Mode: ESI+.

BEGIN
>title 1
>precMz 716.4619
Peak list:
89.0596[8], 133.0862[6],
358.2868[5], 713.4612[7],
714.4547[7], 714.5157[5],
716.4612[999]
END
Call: [M+NH4]+ of C34H66O12S; probably CCCCCCCCC=CCCCCCCCCOCCOCCOCCOCCOCCOCCOCCOC(=O)CS(=O)(=O)O or a near isomer. This scan alone may not settle the call. tR 532 s.
Possible structures for C34H66O12S [M+NH4]+ (probability): 0.72 CCCCCCCCC=CCCCCCCCCOCCOCCOCCOCCOCCOCCOCCOC(=O)CS(=O)(=O)O; 0.28 none of these

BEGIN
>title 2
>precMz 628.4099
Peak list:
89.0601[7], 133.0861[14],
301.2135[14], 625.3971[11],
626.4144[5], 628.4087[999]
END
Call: Ion formula probably C30H62NO10S+. This scan alone may not settle the call. tR 536 s.

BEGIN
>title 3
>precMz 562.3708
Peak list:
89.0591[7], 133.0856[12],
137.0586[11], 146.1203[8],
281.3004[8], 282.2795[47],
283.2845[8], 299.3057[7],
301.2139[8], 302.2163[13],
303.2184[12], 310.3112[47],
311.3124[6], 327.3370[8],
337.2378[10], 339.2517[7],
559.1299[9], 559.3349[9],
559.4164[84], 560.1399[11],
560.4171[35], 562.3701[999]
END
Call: Fragments with one fitting formula: 89.0591 C4H9O2+. No confident formula. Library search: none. tR 540 s.

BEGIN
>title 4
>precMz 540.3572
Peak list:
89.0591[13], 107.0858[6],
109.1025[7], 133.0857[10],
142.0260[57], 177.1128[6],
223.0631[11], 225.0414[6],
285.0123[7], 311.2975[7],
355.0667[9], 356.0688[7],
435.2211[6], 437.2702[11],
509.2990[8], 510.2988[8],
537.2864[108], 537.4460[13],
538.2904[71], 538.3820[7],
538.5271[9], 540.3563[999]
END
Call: Fragments with one fitting formula: 107.0858 C8H11+, 89.0591 C4H9O2+. No confident formula. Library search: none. tR 541 s.

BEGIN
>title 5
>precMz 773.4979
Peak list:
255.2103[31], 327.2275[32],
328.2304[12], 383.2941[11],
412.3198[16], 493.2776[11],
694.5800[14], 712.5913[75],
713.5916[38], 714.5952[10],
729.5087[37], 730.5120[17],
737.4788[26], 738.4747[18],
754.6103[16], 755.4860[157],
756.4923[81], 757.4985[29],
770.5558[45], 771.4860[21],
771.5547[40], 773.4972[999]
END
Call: Losses from the precursor: H2O to 755.4860, 2 H2O to 737.4788, CO2 to 729.5087. No confident formula. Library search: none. tR 548 s.

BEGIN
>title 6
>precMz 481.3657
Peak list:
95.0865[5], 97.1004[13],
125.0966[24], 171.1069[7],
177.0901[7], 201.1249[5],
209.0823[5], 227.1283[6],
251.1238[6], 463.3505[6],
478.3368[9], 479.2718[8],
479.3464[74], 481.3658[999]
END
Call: Fragments with one fitting formula: 125.0966 C8H13O+. Formula candidates: C27H49N2O5+ (37% of fragment height). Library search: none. tR 548 s.

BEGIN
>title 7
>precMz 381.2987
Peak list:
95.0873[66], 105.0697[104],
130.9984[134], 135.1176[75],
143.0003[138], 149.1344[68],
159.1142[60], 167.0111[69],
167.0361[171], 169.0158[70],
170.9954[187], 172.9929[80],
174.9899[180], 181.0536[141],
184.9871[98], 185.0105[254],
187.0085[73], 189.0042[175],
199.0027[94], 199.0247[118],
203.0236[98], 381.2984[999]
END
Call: Fragments with one fitting formula: 135.1176 C10H15+, 105.0697 C8H9+. No confident formula. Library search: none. tR 550 s.

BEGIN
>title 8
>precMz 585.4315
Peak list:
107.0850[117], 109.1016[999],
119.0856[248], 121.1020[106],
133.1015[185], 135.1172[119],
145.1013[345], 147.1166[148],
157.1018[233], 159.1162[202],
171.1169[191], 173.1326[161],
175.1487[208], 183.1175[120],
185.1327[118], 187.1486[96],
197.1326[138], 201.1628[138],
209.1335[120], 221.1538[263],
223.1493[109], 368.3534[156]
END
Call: Ion C40H57O3+, likely [M+H]+ of C40H56O3; structure open. Class: Prenol lipids. tR 551 s.
Possible structures for C40H56O3 [M+H]+ (probability): 0.24 Antheraxanthin, CC(C=CC=C(C)C=CC1=C(C)CC(O)CC1(C)C)=CC=CC=C(C)C=CC=C(C)C=CC12OC1(C)CC(O)CC2(C)C; 0.21 capsanthin, CC(C=CC=C(C)C=CC(=O)C1(C)CC(O)CC1(C)C)=CC=CC=C(C)C=CC=C(C)C=CC1=C(C)CC(O)CC1(C)C; 0.04 CC(=O)CCCC(C)(C)C(=O)C=CC(C)=CC=CC(C)=CC=CC=C(C)C=CC=C(C)C=CC12OC1(C)CCCC2(C)C; 0.51 none of these

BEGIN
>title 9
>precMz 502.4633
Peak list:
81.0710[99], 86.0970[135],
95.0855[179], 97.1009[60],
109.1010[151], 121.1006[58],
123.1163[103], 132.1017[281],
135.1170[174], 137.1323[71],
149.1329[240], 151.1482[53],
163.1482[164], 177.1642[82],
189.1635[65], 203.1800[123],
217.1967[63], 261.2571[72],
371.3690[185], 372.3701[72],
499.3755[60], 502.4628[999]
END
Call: [M+H]+ of C33H59NO2; probably CC(C)CCCC(C)C1CCC2C3CCC4CC(NC(CC(C)C)C(=O)O)CCC4(C)C3CCC12C or a near isomer. Class: Steroids and steroid derivatives. tR 554 s.

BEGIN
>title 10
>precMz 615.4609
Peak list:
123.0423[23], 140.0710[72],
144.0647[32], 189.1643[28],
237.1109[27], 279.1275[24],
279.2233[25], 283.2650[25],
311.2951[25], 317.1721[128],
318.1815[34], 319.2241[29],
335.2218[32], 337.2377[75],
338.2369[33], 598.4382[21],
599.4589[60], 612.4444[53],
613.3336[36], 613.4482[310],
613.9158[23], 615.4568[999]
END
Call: Ion formula probably C36H64NaO6+. This scan alone may not settle the call. tR 556 s.

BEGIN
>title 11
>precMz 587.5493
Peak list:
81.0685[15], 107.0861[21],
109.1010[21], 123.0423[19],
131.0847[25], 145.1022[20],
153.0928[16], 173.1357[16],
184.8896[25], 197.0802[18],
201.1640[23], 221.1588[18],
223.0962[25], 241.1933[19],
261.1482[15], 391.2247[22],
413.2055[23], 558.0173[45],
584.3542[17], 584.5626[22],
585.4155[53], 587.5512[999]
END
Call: Ion formula probably C36H72N2NaO2+. Another ion of the same compound would help confirm this. tR 558 s.

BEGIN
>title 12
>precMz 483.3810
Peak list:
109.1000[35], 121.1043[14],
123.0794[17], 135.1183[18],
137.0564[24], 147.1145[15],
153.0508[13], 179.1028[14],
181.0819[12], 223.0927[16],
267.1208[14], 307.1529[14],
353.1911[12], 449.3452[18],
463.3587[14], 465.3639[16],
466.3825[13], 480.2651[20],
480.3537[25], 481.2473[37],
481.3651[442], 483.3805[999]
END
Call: Formula candidates: C27H51N2O5+ (36% of fragment height). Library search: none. tR 560 s.

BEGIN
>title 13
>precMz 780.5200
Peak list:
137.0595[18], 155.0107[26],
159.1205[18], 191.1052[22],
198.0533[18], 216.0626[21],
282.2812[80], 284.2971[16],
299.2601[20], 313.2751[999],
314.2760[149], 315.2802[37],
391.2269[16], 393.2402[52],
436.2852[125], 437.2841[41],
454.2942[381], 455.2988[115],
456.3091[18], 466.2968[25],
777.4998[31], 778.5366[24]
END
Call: A weak lead: PE 38:6;O, C43H74NO9P, [M+H]+. tR 562 s.

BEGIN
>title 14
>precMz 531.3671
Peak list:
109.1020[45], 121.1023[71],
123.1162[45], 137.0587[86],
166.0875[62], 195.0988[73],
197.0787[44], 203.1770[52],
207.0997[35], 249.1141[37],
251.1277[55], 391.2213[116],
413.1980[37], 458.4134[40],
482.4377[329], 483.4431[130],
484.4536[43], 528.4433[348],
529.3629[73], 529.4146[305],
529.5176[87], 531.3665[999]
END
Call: Fragments with one fitting formula: 109.1020 C8H13+. No confident formula. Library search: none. tR 562 s.

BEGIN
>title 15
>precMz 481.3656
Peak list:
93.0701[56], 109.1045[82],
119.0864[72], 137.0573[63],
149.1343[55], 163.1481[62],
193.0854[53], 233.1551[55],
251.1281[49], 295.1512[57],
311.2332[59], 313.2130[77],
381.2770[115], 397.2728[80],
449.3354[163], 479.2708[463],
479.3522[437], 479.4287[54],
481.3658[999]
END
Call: Ion formula probably C30H50NaO3+. Another ion of the same compound would help confirm this. tR 565 s.

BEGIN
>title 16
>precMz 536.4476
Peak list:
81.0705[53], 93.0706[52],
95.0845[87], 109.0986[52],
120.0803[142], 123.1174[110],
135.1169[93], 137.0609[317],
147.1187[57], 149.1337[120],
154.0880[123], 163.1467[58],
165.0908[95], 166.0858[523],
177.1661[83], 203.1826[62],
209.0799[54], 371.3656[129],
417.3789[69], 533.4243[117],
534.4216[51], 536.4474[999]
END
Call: Ion C36H58NO2+, likely [M+H]+ of C36H57NO2; structure open. tR 566 s.

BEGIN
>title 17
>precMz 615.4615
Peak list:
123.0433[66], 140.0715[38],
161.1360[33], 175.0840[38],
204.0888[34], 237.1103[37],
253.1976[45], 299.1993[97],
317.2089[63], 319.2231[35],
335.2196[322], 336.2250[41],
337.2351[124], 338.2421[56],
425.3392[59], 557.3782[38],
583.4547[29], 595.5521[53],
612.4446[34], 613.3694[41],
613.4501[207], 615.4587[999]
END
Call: Ion formula probably C36H64NaO6+. tR 568 s.

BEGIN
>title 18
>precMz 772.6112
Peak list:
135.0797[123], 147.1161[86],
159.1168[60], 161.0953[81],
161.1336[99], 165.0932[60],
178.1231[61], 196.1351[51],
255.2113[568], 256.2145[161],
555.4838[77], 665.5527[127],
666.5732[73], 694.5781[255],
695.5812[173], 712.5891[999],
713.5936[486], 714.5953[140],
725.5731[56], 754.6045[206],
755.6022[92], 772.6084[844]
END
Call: Losses from the precursor: C2H4O2 to 712.5891. Fragments with one fitting formula: 159.1168 C12H15+. No confident formula. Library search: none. tR 568 s.

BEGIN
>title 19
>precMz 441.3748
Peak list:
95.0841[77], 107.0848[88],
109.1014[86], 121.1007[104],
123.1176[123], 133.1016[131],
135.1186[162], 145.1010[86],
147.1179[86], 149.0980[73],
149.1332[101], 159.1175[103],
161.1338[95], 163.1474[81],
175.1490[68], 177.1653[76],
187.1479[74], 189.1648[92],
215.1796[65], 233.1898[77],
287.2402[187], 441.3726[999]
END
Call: Composition C30H49O2+; not identified further. tR 571 s.

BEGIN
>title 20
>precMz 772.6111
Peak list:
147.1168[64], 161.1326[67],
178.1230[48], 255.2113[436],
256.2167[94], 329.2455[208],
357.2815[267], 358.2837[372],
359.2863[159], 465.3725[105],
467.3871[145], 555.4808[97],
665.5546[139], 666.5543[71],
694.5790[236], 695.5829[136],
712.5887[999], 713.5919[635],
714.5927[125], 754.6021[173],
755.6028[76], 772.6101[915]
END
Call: Losses from the precursor: H2O to 754.6021, C2H4O2 to 712.5887. Fragments with one fitting formula: 161.1326 C12H17+, 147.1168 C11H15+. No confident formula. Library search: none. tR 574 s.

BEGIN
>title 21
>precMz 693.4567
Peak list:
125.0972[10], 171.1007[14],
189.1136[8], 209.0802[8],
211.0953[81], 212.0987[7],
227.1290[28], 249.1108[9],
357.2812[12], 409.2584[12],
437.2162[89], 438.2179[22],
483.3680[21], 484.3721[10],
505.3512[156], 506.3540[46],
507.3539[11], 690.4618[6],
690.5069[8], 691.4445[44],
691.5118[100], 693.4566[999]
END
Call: Ion formula probably C37H66NaO10+. tR 575 s.

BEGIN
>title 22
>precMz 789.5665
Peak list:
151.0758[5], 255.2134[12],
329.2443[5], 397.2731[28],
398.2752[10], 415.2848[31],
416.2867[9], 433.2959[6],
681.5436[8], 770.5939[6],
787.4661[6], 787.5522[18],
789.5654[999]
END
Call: [M+Na]+ of C48H78O7; probably CC(CCC(=O)O)C1CCC2C3C(O)CC4CC(OC(=O)CCC(C)C5CCC6C7CCC8CC(O)CCC8(C)C7CC(O)C56C)CCC4(C)C3CCC12C or a near isomer. tR 575 s.
Possible structures for C48H78O7 [M+Na]+ (probability): 0.17 CC(CCC(=O)O)C1CCC2C3C(O)CC4CC(OC(=O)CCC(C)C5CCC6C7CCC8CC(O)CCC8(C)C7CC(O)C56C)CCC4(C)C3CCC12C; 0.10 CC(CCC(=O)OC1CCC2(C)C(CCC3C2CC(O)C2(C)C(C(C)CCC(=O)O)CCC32)C1)C1CCC2C3CCC4CC(O)CCC4(C)C3CC(O)C12C; 0.07 CC(CCC(=O)OC1CCC2(C)C(C1)CC(O)C1C2CCC2(C)C(C(C)CCC(=O)O)CCC12)C1CCC2C3C(O)CC4CC(O)CCC4(C)C3CCC12C; 0.04 CC(CCC(=O)OC1CC2CC(O)CCC2(C)C2CCC3(C)C(C(C)CCC(=O)O)CCC3C12)C1CCC2C3C(O)CC4CC(O)CCC4(C)C3CCC12C; 0.03 CC(CCC(=O)OC1CCC2(C)C(CCC3C2CC(O)C2(C)C(C(C)CCC(=O)O)CCC32)C1)C1CCC2C3C(O)CC4CC(O)CCC4(C)C3CCC12C; 0.59 none of these

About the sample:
Source: Homo sapiens
Acquired on: maXis
Preparation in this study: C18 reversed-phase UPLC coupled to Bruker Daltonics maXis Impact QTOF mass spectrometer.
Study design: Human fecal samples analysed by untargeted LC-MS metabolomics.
Sample: material: feces; method: C18 reversed-phase UPLC, Bruker maXis Impact QTOF
Data set: ONR - Human- QTOF
MassIVE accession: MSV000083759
